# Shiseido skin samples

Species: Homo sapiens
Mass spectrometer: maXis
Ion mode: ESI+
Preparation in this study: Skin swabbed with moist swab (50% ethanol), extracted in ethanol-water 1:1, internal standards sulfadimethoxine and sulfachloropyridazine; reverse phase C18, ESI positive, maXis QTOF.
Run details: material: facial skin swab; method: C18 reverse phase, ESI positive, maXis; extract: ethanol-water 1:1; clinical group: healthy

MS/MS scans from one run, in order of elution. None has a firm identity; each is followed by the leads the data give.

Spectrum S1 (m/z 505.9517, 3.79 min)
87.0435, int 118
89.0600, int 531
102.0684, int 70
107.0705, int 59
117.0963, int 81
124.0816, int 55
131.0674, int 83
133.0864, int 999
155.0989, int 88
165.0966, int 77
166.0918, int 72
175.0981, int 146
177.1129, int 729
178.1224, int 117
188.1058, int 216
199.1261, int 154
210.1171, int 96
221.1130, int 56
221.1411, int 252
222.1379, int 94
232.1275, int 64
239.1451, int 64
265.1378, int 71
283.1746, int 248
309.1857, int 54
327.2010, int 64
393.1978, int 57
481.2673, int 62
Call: By mass alone: 89.0600 C4H9O2+, 87.0435 C4H7O2+.

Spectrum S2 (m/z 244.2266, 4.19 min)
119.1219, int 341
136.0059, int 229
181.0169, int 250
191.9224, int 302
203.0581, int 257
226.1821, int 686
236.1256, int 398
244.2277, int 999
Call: Ion formula probably C14H30NO2+. A better scan would help confirm this. Some main peaks are unassigned, so the spectrum may be mixed.

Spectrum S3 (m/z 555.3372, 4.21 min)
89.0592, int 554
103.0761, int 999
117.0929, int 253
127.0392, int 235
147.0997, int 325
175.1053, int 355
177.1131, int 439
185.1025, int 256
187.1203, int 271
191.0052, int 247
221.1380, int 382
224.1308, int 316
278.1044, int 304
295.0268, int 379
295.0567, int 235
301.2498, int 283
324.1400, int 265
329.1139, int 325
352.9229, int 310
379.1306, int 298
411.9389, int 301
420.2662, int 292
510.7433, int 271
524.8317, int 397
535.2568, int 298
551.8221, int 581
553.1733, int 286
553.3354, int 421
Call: By mass alone: 117.0929 C6H13O2+, 89.0592 C4H9O2+.

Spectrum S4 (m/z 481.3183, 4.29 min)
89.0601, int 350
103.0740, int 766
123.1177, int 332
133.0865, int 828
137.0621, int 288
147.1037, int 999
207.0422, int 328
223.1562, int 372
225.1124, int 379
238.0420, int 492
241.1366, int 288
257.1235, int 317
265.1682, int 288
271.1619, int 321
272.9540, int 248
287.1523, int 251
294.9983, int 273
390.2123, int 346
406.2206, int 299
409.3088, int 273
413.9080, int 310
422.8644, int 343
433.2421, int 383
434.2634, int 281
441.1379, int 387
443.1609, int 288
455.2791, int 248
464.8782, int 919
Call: By mass alone: 123.1177 C9H15+, 89.0601 C4H9O2+.

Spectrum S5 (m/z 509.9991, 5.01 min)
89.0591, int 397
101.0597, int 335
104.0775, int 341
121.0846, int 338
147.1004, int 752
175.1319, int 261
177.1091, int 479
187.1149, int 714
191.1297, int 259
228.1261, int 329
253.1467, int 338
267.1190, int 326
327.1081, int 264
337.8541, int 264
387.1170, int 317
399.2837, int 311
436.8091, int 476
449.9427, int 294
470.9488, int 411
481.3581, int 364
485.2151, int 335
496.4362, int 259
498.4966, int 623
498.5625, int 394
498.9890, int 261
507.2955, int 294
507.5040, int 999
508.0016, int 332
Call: By mass alone: 121.0846 C5H13O3+, 89.0591 C4H9O2+.

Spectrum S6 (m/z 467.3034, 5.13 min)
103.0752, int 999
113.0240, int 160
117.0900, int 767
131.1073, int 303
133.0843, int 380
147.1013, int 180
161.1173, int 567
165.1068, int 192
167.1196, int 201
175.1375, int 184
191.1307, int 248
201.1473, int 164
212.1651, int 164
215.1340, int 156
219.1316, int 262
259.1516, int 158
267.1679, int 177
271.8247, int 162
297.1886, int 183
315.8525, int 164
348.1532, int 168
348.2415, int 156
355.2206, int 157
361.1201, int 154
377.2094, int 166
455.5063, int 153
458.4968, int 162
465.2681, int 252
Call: By mass alone: 113.0240 C5H5O3+.

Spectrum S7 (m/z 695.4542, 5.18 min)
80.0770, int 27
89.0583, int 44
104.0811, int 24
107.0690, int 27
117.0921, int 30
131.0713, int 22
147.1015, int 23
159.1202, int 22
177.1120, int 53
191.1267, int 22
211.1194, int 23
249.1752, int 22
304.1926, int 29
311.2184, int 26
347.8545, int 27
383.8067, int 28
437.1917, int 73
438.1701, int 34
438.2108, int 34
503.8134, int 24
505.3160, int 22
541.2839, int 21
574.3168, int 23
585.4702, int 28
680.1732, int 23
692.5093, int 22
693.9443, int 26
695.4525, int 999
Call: By mass alone: 107.0690 C4H11O3+, 104.0811 C3H10N3O+, 89.0583 C4H9O2+.

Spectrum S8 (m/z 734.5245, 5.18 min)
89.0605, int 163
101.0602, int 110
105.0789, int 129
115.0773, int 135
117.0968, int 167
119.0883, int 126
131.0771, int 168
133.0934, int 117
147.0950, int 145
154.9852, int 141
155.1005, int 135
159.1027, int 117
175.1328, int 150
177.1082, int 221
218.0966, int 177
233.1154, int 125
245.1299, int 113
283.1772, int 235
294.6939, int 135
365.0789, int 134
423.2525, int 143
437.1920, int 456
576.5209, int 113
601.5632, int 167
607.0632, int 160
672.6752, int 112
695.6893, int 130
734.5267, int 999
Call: By mass alone: 115.0773 C6H11O2+, 89.0605 C4H9O2+.
